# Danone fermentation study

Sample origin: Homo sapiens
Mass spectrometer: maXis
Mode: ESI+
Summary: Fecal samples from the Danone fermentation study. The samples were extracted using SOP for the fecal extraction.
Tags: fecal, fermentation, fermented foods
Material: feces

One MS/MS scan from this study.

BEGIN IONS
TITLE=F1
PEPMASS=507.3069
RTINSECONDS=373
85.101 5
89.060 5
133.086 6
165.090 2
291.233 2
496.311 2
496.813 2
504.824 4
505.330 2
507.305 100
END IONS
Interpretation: Small ions: 133.086 C6H13O3+, 89.060 C4H9O2+, 85.101 C6H13+. Often a marker: 133.086 (polyethylene glycol unit), 89.060 (polyethylene glycol unit); isomers are possible.
